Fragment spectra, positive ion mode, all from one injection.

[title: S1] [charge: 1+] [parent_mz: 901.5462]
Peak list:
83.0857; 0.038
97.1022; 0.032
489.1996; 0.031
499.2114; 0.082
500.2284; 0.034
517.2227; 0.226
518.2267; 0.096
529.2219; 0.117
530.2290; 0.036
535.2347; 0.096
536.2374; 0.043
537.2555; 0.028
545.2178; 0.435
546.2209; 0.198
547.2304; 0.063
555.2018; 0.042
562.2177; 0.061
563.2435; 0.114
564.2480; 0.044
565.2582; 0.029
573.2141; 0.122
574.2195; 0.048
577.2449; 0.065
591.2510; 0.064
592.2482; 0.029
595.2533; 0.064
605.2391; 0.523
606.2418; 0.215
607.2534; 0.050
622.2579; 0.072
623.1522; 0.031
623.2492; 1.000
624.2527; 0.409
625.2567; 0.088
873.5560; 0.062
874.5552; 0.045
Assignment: Ion C55H73N4O7+, likely [M+H]+ of C55H72N4O7; structure open. Class: Tetrapyrroles and derivatives. Confidence 0.89. Retention time: 6.6 min.
Assigned peaks: m/z 535.2347 C32H31N4O4+; m/z 545.2178 C33H29N4O4+; m/z 563.2435 C36H35O6+; m/z 573.2141 C34H29N4O5+; m/z 577.2449 C34H33N4O5+; m/z 591.2510 C36H35N2O6+; m/z 595.2533 C34H35N4O6+; m/z 605.2391 C35H33N4O6+; m/z 607.2534 C35H35N4O6+; m/z 622.2579 C36H36N3O7+; m/z 623.2492 C35H35N4O7+; m/z 873.5560 C54H73N4O6+ loss of CO
Structure candidates for C55H72N4O7 [M+H]+, most likely first: 25% C=Cc1c(C)c2cc3nc(c4c5[nH]c(cc6nc(cc1[nH]2)C(C=O)=C6CC)c(C)c5C(=O)C4(O)C(=O)OC)C(CCC(=O)OCC=C(C)CCCC(C)CCCC(C)CCCC(C)C)C3C; 75% not listed

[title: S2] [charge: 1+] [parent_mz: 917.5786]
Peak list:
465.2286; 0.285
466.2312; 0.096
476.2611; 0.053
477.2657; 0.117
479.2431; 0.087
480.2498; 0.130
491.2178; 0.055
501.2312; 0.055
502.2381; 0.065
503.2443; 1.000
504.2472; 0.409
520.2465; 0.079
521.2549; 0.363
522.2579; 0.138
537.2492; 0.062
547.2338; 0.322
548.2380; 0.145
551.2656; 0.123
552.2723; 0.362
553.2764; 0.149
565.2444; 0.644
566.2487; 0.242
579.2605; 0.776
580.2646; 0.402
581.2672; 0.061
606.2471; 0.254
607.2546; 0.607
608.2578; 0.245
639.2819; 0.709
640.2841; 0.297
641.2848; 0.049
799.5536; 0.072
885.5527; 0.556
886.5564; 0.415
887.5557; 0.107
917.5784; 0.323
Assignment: Ion formula probably C56H77N4O7+. Confidence 0.54. Retention time: 6.8 min.
Assigned peaks: m/z 476.2611 C33H34NO2+; m/z 480.2498 C27H34N3O5+; m/z 491.2178 C28H31N2O6+; m/z 502.2381 C34H32NO3+; m/z 537.2492 C32H33N4O4+; m/z 547.2338 C33H31N4O4+; m/z 551.2656 C33H35N4O4+; m/z 565.2444 C33H33N4O5+; m/z 579.2605 C34H35N4O5+; m/z 580.2646 C34H36N4O5+•; m/z 606.2471 C37H36NO7+; m/z 607.2546 C35H35N4O6+; m/z 639.2819 C36H39N4O7+; m/z 885.5527 C55H73N4O6+ loss of CH4O; m/z 886.5564 C55H74N4O6+•; m/z 917.5784 C56H77N4O7+ precursor
Structure candidates for C56H76N4O7 [M+H]+, most likely first: 26% C=Cc1c(C)c2cc3nc(c4c5nc(cc6[nH]c(cc1[nH]2)c(C)c6CC)C(C)=C5C(=O)OC4(OC)C(=O)OC)C(CCC(=O)OCC=C(C)CCCC(C)CCCC(C)CCCC(C)C)C3C; 4% C=Cc1c2[nH]c(c1C)C=C1N=C(C(=C(O)C(=O)OC)C3=NC(=CC4=NC(=C2)C(C)=C4CC)C(C)=C3C(=O)OC)C(CCC(=O)OCC=C(C)CCCC(C)CCCC(C)CCCC(C)C)C1C; 70% not listed

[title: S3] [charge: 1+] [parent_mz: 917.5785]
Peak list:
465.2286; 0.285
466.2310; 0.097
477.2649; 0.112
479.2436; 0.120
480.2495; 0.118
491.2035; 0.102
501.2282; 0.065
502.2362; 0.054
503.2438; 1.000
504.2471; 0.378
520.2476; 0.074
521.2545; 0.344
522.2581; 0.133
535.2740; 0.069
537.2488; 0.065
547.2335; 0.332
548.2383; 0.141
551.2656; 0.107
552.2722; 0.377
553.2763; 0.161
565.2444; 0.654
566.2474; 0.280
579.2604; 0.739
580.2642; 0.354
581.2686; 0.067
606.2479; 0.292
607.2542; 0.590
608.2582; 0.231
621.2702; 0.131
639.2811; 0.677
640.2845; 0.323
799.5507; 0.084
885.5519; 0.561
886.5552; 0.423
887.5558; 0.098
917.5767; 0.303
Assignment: Ion formula probably C56H77N4O7+. Confidence 0.54. Retention time: 6.7 min.
Assigned peaks: m/z 480.2495 C27H34N3O5+; m/z 535.2740 C33H35N4O3+; m/z 537.2488 C32H33N4O4+; m/z 547.2335 C33H31N4O4+; m/z 551.2656 C33H35N4O4+; m/z 565.2444 C33H33N4O5+; m/z 579.2604 C34H35N4O5+; m/z 606.2479 C37H36NO7+; m/z 607.2542 C35H35N4O6+; m/z 621.2702 C36H37N4O6+; m/z 639.2811 C36H39N4O7+; m/z 885.5519 C55H73N4O6+ loss of CH4O; m/z 917.5767 C56H77N4O7+ precursor
Structure candidates for C56H76N4O7 [M+H]+, most likely first: 26% C=Cc1c(C)c2cc3nc(c4c5nc(cc6[nH]c(cc1[nH]2)c(C)c6CC)C(C)=C5C(=O)OC4(OC)C(=O)OC)C(CCC(=O)OCC=C(C)CCCC(C)CCCC(C)CCCC(C)C)C3C; 4% C=Cc1c2[nH]c(c1C)C=C1N=C(C(=C(O)C(=O)OC)C3=NC(=CC4=NC(=C2)C(C)=C4CC)C(C)=C3C(=O)OC)C(CCC(=O)OCC=C(C)CCCC(C)CCCC(C)CCCC(C)C)C1C; 70% not listed

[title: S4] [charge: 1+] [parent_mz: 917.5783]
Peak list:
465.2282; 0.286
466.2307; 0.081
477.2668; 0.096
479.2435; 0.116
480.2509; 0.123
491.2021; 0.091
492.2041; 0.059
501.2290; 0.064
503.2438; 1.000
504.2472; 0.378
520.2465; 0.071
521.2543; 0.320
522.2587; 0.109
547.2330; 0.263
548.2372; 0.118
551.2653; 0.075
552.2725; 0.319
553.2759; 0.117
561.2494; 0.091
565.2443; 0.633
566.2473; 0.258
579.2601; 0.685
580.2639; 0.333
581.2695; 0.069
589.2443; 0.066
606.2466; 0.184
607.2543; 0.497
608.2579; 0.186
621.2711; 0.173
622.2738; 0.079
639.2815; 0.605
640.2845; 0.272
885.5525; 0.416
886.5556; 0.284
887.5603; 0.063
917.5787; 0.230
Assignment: Ion formula probably C56H77N4O7+. Confidence 0.54. Retention time: 6.6 min.
Assigned peaks: m/z 491.2021 C36H27O2+; m/z 547.2330 C33H31N4O4+; m/z 551.2653 C33H35N4O4+; m/z 561.2494 C34H33N4O4+; m/z 565.2443 C33H33N4O5+; m/z 579.2601 C34H35N4O5+; m/z 589.2443 C35H33N4O5+; m/z 606.2466 C37H36NO7+; m/z 607.2543 C35H35N4O6+; m/z 621.2711 C36H37N4O6+; m/z 639.2815 C36H39N4O7+; m/z 885.5525 C55H73N4O6+ loss of CH4O; m/z 886.5556 C55H74N4O6+•; m/z 917.5787 C56H77N4O7+ precursor
Structure candidates for C56H76N4O7 [M+H]+, most likely first: 26% C=Cc1c(C)c2cc3nc(c4c5nc(cc6[nH]c(cc1[nH]2)c(C)c6CC)C(C)=C5C(=O)OC4(OC)C(=O)OC)C(CCC(=O)OCC=C(C)CCCC(C)CCCC(C)CCCC(C)C)C3C; 4% C=Cc1c2[nH]c(c1C)C=C1N=C(C(=C(O)C(=O)OC)C3=NC(=CC4=NC(=C2)C(C)=C4CC)C(C)=C3C(=O)OC)C(CCC(=O)OCC=C(C)CCCC(C)CCCC(C)CCCC(C)C)C1C; 70% not listed

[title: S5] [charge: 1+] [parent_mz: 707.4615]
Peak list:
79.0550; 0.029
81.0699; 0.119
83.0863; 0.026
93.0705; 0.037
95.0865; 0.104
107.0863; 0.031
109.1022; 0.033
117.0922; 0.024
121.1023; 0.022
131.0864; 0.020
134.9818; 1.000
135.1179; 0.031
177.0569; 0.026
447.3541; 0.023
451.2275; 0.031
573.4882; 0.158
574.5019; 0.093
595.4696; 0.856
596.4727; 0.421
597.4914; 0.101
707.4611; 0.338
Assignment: Ion C38H69NaO8P+, likely [M+Na]+ of C38H69O8P; structure open. Confidence 0.80. Retention time: 6.7 min.
Assigned peaks: m/z 81.0699 C6H9+; m/z 95.0865 C7H11+; m/z 134.9818 CH5NaO4P+; m/z 707.4611 C38H69NaO8P+ precursor
Structure candidates for C38H69O8P [M+Na]+, most likely first: 22% CCC=CCC=CCC=CCCCCCCCC(=O)OC(COC(=O)CCCCCCCCCCCCCCC)COP(=O)(O)OC; 12% CCC=CCC=CCC=CCCCCCCCCCC(=O)OC(COC(=O)CCCCCCCCCCCCC)COP(=O)(O)OC; 5% CCCCC=CCC=CCCCCCCCC(=O)OC(COC(=O)CCCCCCCC=CCCCCCCC)COP(=O)(O)OC; 3% CCCCCC=CCC=CCC=CCCCCCCCCC(=O)OC(COC(=O)CCCCCCCCCCC)COP(=O)(O)OC; 3% CCC=CCC=CCC=CCCCCCCCC(=O)OCC(COP(=O)(O)OC)OC(=O)CCCCCCCCCCCCCCC (in silico); 55% not listed

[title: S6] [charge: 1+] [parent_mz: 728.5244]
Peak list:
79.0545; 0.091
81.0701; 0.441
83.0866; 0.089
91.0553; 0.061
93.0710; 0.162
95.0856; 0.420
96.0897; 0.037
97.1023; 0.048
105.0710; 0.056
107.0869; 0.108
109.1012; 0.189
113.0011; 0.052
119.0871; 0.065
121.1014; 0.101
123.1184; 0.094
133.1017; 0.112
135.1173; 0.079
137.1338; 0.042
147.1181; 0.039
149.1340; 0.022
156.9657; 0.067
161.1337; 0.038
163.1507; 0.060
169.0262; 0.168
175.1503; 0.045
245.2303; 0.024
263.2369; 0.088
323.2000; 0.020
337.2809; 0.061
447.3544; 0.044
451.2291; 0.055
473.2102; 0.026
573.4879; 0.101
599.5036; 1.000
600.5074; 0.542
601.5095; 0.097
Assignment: Likely CCCCCC=CCC=CCCCCCCCC(=O)OCC(COP(=O)(O)OC)OC(=O)CCCCCCCC=CCC=CCCCCC or a close isomer (C40H71O8P, [M+NH4]+). Confidence 0.72. Retention time: 6.7 min.
Assigned peaks: m/z 79.0545 C6H7+; m/z 81.0701 C6H9+; m/z 91.0553 C7H7+; m/z 93.0710 C7H9+; m/z 95.0856 C7H11+; m/z 97.1023 C7H13+; m/z 109.1012 C8H13+; m/z 121.1014 C9H13+; m/z 133.1017 C10H13+; m/z 135.1173 C10H15+; m/z 169.0262 C4H10O5P+; m/z 263.2369 C18H31O+; m/z 573.4879 C37H65O4+; m/z 599.5036 C39H67O4+; m/z 600.5074 C39H68O4+•
Structure candidates for C40H71O8P [M+NH4]+, most likely first: 72% CCCCCC=CCC=CCCCCCCCC(=O)OCC(COP(=O)(O)OC)OC(=O)CCCCCCCC=CCC=CCCCCC; 3% CCC=CCC=CCC=CCCCCCCCCCC(=O)OC(COC(=O)CCCCCCCC=CCCCCCC)COP(=O)(O)OC; 25% not listed

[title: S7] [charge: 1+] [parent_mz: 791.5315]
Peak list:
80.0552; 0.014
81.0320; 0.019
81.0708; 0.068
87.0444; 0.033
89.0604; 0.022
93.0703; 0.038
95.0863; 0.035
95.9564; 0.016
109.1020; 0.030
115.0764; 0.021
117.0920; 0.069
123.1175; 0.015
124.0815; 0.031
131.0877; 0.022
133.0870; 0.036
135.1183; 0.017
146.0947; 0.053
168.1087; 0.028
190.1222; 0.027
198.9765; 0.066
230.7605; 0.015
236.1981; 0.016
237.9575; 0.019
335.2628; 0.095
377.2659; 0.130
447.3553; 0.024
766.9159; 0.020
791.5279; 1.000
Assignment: Ion formula probably C45H75O11+. Retention time: 6.7 min.

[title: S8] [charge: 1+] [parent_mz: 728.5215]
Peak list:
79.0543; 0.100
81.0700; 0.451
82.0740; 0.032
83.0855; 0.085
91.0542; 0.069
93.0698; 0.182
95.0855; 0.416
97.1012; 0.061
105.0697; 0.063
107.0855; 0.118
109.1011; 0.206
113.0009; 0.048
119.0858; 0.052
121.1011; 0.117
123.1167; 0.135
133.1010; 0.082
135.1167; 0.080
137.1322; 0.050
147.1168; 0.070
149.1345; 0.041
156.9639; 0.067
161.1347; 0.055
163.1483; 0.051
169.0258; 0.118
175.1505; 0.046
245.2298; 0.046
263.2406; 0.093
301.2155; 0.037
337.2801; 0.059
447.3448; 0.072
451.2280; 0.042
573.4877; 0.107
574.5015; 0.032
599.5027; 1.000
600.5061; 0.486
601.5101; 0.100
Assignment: Likely CCCCCC=CCC=CCCCCCCCC(=O)OCC(COP(=O)(O)OC)OC(=O)CCCCCCCC=CCC=CCCCCC or a close isomer (C40H71O8P, [M+NH4]+). Confidence 0.72. Retention time: 6.6 min.
Assigned peaks: m/z 79.0543 C6H7+; m/z 81.0700 C6H9+; m/z 83.0855 C6H11+; m/z 91.0542 C7H7+; m/z 93.0698 C7H9+; m/z 95.0855 C7H11+; m/z 97.1012 C7H13+; m/z 105.0697 C8H9+; m/z 107.0855 C8H11+; m/z 109.1011 C8H13+; m/z 113.0009 CH6O4P+; m/z 119.0858 C9H11+; m/z 121.1011 C9H13+; m/z 123.1167 C9H15+; m/z 133.1010 C10H13+; m/z 135.1167 C10H15+; m/z 137.1322 C10H17+; m/z 147.1168 C11H15+; m/z 163.1483 C12H19+; m/z 169.0258 C4H10O5P+; m/z 447.3448 C28H47O4+; m/z 573.4877 C37H65O4+; m/z 599.5027 C39H67O4+
Structure candidates for C40H71O8P [M+NH4]+, most likely first: 72% CCCCCC=CCC=CCCCCCCCC(=O)OCC(COP(=O)(O)OC)OC(=O)CCCCCCCC=CCC=CCCCCC; 3% CCC=CCC=CCC=CCCCCCCCCCC(=O)OC(COC(=O)CCCCCCCC=CCCCCCC)COP(=O)(O)OC; 25% not listed

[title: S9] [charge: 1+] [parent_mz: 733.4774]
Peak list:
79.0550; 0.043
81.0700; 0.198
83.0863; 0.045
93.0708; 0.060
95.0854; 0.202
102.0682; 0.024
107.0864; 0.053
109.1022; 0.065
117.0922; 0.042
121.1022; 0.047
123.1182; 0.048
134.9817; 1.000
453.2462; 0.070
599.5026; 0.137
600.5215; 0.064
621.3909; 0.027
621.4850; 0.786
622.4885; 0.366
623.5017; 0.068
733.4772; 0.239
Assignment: [M+Na]+ of C40H71O8P; a weak lead is CCCCCC=CCC=CCCCCCCCC(=O)OCC(COP(=O)(O)OC)OC(=O)CCCCCCCC=CCC=CCCCCC or something close to it. Confidence 0.61. Retention time: 6.6 min.
Assigned peaks: m/z 79.0550 C6H7+; m/z 81.0700 C6H9+; m/z 83.0863 C6H11+; m/z 93.0708 C7H9+; m/z 95.0854 C7H11+; m/z 107.0864 C8H11+; m/z 109.1022 C8H13+; m/z 121.1022 C9H13+; m/z 134.9817 CH5NaO4P+; m/z 623.5017 C39H68NaO4+; m/z 733.4772 C40H71NaO8P+ precursor
Structure candidates for C40H71O8P [M+Na]+, most likely first: 61% CCCCCC=CCC=CCCCCCCCC(=O)OCC(COP(=O)(O)OC)OC(=O)CCCCCCCC=CCC=CCCCCC; 4% CCC=CCC=CCC=CCCCCCCCCCC(=O)OC(COC(=O)CCCCCCCC=CCCCCCC)COP(=O)(O)OC; 35% not listed

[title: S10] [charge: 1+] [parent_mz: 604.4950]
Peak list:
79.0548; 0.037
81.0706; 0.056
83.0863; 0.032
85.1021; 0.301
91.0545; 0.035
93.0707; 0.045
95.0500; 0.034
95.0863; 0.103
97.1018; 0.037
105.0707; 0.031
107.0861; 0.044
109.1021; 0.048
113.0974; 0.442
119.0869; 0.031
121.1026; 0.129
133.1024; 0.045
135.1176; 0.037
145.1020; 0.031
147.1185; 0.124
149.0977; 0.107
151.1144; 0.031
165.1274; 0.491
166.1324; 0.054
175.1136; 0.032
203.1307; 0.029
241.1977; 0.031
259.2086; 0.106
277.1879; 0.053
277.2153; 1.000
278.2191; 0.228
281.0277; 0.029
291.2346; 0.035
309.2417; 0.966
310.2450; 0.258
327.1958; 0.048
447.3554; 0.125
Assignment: Ion C37H66NO5+, likely [M+NH4]+ of C37H62O5; structure open. Confidence 0.78. Retention time: 6.6 min.
Assigned peaks: m/z 81.0706 C6H9+; m/z 85.1021 C6H13+; m/z 93.0707 C7H9+; m/z 95.0863 C7H11+; m/z 107.0861 C8H11+; m/z 109.1021 C8H13+; m/z 165.1274 C11H17O+; m/z 277.2153 C18H29O2+; m/z 309.2417 C19H33O3+; m/z 327.1958 C21H27O3+

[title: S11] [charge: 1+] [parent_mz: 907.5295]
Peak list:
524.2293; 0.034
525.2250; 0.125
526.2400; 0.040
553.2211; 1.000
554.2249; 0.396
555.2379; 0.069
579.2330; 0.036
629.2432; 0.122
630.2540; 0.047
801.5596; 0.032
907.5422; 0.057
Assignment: Ion formula probably C55H72N4NaO6+. Confidence 0.51. Retention time: 6.7 min.
Assigned peaks: m/z 630.2540 C36H37N3NaO6+; m/z 907.5422 C55H72N4NaO6+ precursor
Structure candidates for C55H72N4O6 [M+Na]+, most likely first: 13% Pheophytin-b, C=Cc1c(C)c2cc3nc(c4c5[nH]c(cc6nc(cc1[nH]2)C(C=O)=C6CC)c(C)c5C(=O)C4C(=O)OC)C(CCC(=O)OCC=C(C)CCCC(C)CCCC(C)CCCC(C)C)C3C; 87% not listed

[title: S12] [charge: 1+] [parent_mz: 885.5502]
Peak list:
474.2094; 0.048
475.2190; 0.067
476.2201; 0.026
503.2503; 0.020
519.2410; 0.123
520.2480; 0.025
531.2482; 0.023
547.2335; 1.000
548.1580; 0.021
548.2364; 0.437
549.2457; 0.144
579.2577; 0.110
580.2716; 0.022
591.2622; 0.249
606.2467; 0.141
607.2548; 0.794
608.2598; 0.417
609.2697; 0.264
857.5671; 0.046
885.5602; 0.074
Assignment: Ion C55H73N4O6+, likely [M+H]+ of C55H72N4O6; structure open. Class: Tetrapyrroles and derivatives. Confidence 0.88. Retention time: 6.7 min.
Assigned peaks: m/z 475.2190 C35H27N2+; m/z 519.2410 C32H31N4O3+; m/z 547.2335 C33H31N4O4+; m/z 579.2577 C34H35N4O5+; m/z 591.2622 C35H35N4O5+; m/z 606.2467 C35H34N4O6+•; m/z 607.2548 C35H35N4O6+; m/z 608.2598 C35H36N4O6+•; m/z 609.2697 C35H37N4O6+; m/z 885.5602 C55H73N4O6+ precursor
Structure candidates for C55H72N4O6 [M+H]+, most likely first: 30% C=CC1=C(C)C2=NC1=CC1=NC(=C(CC)C1=CO)C=c1[nH]c3c(c1C)C(=O)C(C(=O)OC)C=3C1=NC(=C2)C(C)C1CCC(=O)OCC=C(C)CCCC(C)CCCC(C)CCCC(C)C; 7% C=CC1=C(C)C2=NC1=CC1=NC(=CC3=NC4=C(C5=NC(=C2)C(C)C5CCC(=O)OCC=C(C)CCCC(C)CCCC(C)CCCC(C)C)C(O)(C(=O)OC)C(=O)C4=C3C)C(CC)=C1C; 4% C=CC1=C2C=C3N=C(C=c4[nH]c5c(c4C)C(=O)C(C(=O)OC)C=5C4=NC(=CC(=N2)C1=CO)C(C)C4CCC(=O)OCC=C(C)CCCC(C)CCCC(C)CCCC(C)C)C(CC)=C3C; 59% not listed

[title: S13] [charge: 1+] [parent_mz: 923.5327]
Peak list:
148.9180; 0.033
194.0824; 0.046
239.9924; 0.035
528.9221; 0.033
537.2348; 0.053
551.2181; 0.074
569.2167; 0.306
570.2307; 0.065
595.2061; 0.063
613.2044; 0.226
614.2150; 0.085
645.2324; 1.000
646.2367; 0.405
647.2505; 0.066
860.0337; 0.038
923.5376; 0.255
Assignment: Ion C55H72N4NaO7+, likely [M+Na]+ of C55H72N4O7; structure open. Class: Tetrapyrroles and derivatives. This ion alone may not settle the call. Confidence 0.81. Retention time: 6.7 min.
Assigned peaks: m/z 194.0824 C10H12NO3+; m/z 570.2307 C37H32NO5+; m/z 595.2061 C37H32NaO6+; m/z 613.2044 C34H30N4NaO6+; m/z 923.5376 C55H72N4NaO7+ precursor

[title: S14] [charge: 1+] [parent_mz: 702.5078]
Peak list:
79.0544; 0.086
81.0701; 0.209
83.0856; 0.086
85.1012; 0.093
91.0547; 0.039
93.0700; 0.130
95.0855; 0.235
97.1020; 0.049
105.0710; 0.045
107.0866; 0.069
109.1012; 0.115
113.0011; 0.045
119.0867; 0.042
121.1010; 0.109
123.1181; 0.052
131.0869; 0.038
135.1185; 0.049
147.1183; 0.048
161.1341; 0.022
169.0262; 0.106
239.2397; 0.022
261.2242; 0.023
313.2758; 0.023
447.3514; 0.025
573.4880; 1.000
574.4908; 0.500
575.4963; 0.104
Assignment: Ion formula probably C38H73NO8P+. Confidence 0.68. Retention time: 6.6 min.
Assigned peaks: m/z 79.0544 C6H7+; m/z 81.0701 C6H9+; m/z 83.0856 C6H11+; m/z 85.1012 C6H13+; m/z 93.0700 C7H9+; m/z 95.0855 C7H11+; m/z 97.1020 C7H13+; m/z 105.0710 C8H9+; m/z 109.1012 C8H13+; m/z 121.1010 C9H13+; m/z 169.0262 C4H10O5P+; m/z 573.4880 C37H65O4+

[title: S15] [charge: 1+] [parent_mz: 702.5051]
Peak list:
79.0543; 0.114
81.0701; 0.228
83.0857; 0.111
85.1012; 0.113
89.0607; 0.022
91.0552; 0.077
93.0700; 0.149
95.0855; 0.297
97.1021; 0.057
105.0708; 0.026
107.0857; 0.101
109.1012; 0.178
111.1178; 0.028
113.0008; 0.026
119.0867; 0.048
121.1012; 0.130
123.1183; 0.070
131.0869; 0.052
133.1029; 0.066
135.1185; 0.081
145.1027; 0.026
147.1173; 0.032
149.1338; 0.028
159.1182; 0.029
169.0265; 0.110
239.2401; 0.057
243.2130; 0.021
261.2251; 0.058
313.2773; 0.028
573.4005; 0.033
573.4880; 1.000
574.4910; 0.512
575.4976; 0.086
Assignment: Ion formula probably C38H73NO8P+. Confidence 0.68. Retention time: 6.7 min.
Assigned peaks: m/z 79.0543 C6H7+; m/z 81.0701 C6H9+; m/z 83.0857 C6H11+; m/z 85.1012 C6H13+; m/z 91.0552 C7H7+; m/z 93.0700 C7H9+; m/z 95.0855 C7H11+; m/z 97.1021 C7H13+; m/z 107.0857 C8H11+; m/z 109.1012 C8H13+; m/z 121.1012 C9H13+; m/z 169.0265 C4H10O5P+; m/z 573.4880 C37H65O4+

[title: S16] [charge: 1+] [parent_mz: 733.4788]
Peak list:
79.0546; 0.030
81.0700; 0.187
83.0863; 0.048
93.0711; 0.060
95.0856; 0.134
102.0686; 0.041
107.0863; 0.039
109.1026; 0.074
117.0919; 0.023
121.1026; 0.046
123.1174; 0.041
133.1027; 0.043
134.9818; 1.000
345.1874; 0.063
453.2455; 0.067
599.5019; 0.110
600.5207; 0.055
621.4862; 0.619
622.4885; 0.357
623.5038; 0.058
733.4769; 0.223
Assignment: [M+Na]+ of C40H71O8P; a weak lead is CCCCCC=CCC=CCCCCCCCC(=O)OCC(COP(=O)(O)OC)OC(=O)CCCCCCCC=CCC=CCCCCC or something close to it. This scan alone may not settle the call. Confidence 0.58. Retention time: 6.7 min.
Assigned peaks: m/z 81.0700 C6H9+; m/z 83.0863 C6H11+; m/z 95.0856 C7H11+; m/z 123.1174 C9H15+; m/z 134.9818 CH5NaO4P+; m/z 623.5038 C39H68NaO4+; m/z 733.4769 C40H71NaO8P+ precursor
Structure candidates for C40H71O8P [M+Na]+, most likely first: 58% CCCCCC=CCC=CCCCCCCCC(=O)OCC(COP(=O)(O)OC)OC(=O)CCCCCCCC=CCC=CCCCCC; 3% CCC=CCC=CCC=CCCCCCCCCCC(=O)OC(COC(=O)CCCCCCCC=CCCCCCC)COP(=O)(O)OC; 39% not listed

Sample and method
Sample origin: Zea mays with Bacillus subtilis
MS platform: Q-Exactive
Study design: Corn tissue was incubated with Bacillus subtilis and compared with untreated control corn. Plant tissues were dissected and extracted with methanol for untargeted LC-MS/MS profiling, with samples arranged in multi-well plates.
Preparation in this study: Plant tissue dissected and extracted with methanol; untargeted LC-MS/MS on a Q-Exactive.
Material: corn plant tissue
Treatment: Bacillus subtilis inoculation
Extract: methanol
Dataset: Corn-Bacillus Interaction V
Keywords: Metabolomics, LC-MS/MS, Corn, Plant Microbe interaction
